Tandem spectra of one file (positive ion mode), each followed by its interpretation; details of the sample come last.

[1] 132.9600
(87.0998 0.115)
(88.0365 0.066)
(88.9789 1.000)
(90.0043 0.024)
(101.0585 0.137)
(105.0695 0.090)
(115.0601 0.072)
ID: Reads as inorganic or metal-containing ion. A better scan would help confirm this. RT 50 s.

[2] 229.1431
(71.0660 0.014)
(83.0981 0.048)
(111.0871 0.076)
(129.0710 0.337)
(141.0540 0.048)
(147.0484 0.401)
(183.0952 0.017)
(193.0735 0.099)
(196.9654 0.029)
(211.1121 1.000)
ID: Best ion formula, uncertain: C12H21O4+. A better scan would help confirm this. Some main peaks are unassigned, so the spectrum may be mixed. RT 53 s.

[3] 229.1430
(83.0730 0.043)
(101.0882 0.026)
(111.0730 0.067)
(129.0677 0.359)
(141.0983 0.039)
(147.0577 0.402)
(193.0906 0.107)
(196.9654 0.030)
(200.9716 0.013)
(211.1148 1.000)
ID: Composition C12H21O4+; not identified further. A better scan would help confirm this. Some main peaks are unassigned, so the spectrum may be mixed. RT 57 s.

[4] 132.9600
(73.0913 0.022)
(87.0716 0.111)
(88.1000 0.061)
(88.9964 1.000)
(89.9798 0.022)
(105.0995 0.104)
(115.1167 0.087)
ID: Reads as inorganic or metal-containing ion. A better scan would help confirm this. RT 49 s.

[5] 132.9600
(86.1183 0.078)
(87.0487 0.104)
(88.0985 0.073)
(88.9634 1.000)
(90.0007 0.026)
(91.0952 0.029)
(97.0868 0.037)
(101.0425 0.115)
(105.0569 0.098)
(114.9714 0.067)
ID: Reads as inorganic or metal-containing ion. A better scan would help confirm this. RT 53 s.

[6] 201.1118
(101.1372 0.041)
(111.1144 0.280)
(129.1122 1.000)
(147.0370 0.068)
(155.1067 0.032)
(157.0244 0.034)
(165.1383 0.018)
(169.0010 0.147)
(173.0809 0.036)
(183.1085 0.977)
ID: Best ion formula, uncertain: C10H17O4+. A better scan would help confirm this. Some main peaks are unassigned, so the spectrum may be mixed. RT 48 s.

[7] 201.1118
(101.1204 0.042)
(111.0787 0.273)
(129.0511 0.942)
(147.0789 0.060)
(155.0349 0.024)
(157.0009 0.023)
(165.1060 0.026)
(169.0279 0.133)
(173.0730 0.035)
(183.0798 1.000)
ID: Best ion formula, uncertain: C10H17O4+. A better scan would help confirm this. Some main peaks are unassigned, so the spectrum may be mixed. RT 58 s.

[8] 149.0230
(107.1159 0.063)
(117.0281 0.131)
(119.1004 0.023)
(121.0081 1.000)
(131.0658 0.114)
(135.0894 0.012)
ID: Best ion formula, uncertain: C8H5O3+. A better scan would help confirm this. Some main peaks are unassigned, so the spectrum may be mixed. RT 50 s.

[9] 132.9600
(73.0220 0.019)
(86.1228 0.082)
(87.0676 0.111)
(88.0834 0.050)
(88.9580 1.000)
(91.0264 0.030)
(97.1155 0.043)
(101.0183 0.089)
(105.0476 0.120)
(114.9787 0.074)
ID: Reads as inorganic or metal-containing ion. A better scan would help confirm this. RT 60 s.

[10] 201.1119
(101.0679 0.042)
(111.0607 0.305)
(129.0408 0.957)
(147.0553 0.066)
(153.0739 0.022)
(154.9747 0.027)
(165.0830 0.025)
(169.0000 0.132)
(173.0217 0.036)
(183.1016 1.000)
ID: Best ion formula, uncertain: C10H17O4+. A better scan would help confirm this. Some main peaks are unassigned, so the spectrum may be mixed. RT 56 s.

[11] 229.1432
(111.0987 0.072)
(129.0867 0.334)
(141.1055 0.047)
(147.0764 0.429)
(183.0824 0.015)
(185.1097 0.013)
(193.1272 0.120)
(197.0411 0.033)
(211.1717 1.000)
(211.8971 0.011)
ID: Best ion formula, uncertain: C12H21O4+. A better scan would help confirm this. Some main peaks are unassigned, so the spectrum may be mixed. RT 49 s.

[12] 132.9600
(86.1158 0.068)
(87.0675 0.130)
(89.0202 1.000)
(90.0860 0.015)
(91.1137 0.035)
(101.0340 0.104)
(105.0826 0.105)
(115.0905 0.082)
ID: Reads as inorganic or metal-containing ion. A better scan would help confirm this. RT 58 s.

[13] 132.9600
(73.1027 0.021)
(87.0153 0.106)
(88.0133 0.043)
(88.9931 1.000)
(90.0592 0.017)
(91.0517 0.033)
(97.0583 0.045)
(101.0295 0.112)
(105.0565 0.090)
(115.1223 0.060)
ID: Reads as inorganic or metal-containing ion. A better scan would help confirm this. RT 56 s.

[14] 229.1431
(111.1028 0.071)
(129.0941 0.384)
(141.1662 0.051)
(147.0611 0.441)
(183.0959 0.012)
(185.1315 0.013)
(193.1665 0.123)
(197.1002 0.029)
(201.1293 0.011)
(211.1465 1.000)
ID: Composition C12H21O4+; not identified further. A better scan would help confirm this. Some main peaks are unassigned, so the spectrum may be mixed. RT 50 s.

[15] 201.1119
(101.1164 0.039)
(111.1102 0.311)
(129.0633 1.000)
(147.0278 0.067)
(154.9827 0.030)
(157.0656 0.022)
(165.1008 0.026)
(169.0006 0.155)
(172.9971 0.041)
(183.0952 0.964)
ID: Best ion formula, uncertain: C10H17O4+. A better scan would help confirm this. Some main peaks are unassigned, so the spectrum may be mixed. RT 51 s.

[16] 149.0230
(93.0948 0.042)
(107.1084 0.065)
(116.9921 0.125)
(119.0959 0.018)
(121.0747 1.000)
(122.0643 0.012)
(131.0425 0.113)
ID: Best ion formula, uncertain: C8H5O3+. A better scan would help confirm this. Some main peaks are unassigned, so the spectrum may be mixed. RT 54 s.

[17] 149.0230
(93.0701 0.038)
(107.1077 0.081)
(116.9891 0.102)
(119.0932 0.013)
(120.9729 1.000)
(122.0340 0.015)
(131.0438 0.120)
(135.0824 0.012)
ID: Reads as inorganic or metal-containing ion. A better scan would help confirm this. RT 59 s.

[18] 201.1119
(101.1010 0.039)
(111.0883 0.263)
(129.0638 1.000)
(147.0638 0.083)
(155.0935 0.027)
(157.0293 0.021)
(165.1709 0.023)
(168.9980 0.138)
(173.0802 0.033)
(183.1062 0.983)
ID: Best ion formula, uncertain: C10H17O4+. A better scan would help confirm this. Some main peaks are unassigned, so the spectrum may be mixed. RT 55 s.

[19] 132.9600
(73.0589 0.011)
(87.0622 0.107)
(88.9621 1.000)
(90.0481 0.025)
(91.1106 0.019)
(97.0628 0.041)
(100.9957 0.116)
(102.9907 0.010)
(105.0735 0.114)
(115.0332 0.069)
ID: Reads as inorganic or metal-containing ion. A better scan would help confirm this. RT 54 s.

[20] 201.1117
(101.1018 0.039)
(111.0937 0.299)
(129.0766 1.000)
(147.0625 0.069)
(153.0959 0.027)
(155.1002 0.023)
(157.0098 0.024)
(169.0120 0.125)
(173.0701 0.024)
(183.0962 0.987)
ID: Best ion formula, uncertain: C10H17O4+. A better scan would help confirm this. Some main peaks are unassigned, so the spectrum may be mixed. RT 57 s.

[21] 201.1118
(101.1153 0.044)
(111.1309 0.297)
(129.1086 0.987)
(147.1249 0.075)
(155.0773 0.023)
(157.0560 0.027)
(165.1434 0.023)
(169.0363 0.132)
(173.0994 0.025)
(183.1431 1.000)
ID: Best ion formula, uncertain: C10H17O4+. A better scan would help confirm this. Some main peaks are unassigned, so the spectrum may be mixed. RT 59 s.

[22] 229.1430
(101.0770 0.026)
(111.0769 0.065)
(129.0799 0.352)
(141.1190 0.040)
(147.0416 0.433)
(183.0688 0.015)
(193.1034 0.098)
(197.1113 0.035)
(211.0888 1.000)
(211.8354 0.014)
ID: Best ion formula, uncertain: C12H21O4+. A better scan would help confirm this. Some main peaks are unassigned, so the spectrum may be mixed. RT 58 s.

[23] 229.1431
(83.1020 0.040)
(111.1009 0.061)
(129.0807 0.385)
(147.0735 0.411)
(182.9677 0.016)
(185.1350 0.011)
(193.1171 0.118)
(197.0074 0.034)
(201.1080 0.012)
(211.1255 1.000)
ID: Best ion formula, uncertain: C12H21O4+. A better scan would help confirm this. Some main peaks are unassigned, so the spectrum may be mixed. RT 52 s.

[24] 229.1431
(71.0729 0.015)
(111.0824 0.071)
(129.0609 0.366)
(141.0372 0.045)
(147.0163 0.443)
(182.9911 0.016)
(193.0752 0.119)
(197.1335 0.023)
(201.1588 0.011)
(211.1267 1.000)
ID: Best ion formula, uncertain: C12H21O4+. A better scan would help confirm this. Some main peaks are unassigned, so the spectrum may be mixed. RT 60 s.

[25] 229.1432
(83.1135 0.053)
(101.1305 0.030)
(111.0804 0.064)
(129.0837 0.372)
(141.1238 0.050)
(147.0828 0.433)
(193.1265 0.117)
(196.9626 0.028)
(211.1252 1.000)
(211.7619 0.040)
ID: Best ion formula, uncertain: C12H21O4+. A better scan would help confirm this. Some main peaks are unassigned, so the spectrum may be mixed. RT 54 s.

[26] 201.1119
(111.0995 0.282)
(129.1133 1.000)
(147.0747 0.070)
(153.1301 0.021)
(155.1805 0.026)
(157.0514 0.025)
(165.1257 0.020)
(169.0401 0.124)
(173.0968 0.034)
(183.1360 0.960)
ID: Best ion formula, uncertain: C10H17O4+. A better scan would help confirm this. Some main peaks are unassigned, so the spectrum may be mixed. RT 53 s.

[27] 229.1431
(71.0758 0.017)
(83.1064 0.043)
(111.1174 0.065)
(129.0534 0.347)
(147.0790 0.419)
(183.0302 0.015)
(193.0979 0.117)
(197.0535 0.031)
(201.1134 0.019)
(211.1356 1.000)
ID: Assigned ions: 147.0790 C10H11O+, 129.0534 C6H9O3+, 111.1174 C8H15+. Best ion formula, uncertain: C12H21O4+. RT 51 s.

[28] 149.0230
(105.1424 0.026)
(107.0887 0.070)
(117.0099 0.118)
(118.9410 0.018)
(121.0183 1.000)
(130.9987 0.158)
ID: Best ion formula, uncertain: C8H5O3+. A better scan would help confirm this. Some main peaks are unassigned, so the spectrum may be mixed. RT 58 s.

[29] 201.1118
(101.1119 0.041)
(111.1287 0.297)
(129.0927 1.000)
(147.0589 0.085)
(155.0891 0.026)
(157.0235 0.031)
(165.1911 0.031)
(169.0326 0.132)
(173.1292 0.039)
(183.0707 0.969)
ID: Best ion formula, uncertain: C10H17O4+. A better scan would help confirm this. Some main peaks are unassigned, so the spectrum may be mixed. RT 50 s.

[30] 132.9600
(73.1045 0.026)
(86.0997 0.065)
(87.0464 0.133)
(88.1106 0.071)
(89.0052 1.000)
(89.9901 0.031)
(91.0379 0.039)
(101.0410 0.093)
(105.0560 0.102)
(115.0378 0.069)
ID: Reads as inorganic or metal-containing ion. A better scan would help confirm this. RT 55 s.

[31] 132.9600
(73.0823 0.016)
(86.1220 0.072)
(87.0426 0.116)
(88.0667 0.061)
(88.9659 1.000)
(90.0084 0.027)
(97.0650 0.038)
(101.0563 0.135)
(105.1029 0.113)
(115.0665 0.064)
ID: Reads as inorganic or metal-containing ion. A better scan would help confirm this. RT 52 s.

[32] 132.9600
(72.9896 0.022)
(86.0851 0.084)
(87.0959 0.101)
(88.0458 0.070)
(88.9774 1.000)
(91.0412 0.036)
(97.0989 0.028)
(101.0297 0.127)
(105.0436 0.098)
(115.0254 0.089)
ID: Reads as inorganic or metal-containing ion. A better scan would help confirm this. RT 51 s.

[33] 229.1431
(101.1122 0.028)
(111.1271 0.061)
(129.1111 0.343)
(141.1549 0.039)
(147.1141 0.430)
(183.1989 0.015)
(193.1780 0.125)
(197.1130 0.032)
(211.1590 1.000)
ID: Best ion formula, uncertain: C12H21O4+. A better scan would help confirm this. Some main peaks are unassigned, so the spectrum may be mixed. RT 55 s.

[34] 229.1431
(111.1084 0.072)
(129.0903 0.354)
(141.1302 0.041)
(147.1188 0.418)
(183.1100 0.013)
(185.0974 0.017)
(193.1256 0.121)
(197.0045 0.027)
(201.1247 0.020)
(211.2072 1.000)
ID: Best ion formula, uncertain: C12H21O4+. A better scan would help confirm this. Some main peaks are unassigned, so the spectrum may be mixed. RT 59 s.

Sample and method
Acquired on: LTQ Orbitrap Velos (Thermo Scientific)
Study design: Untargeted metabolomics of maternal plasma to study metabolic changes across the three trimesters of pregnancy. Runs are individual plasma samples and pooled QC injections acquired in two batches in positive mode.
Run type: pooled QC
Project: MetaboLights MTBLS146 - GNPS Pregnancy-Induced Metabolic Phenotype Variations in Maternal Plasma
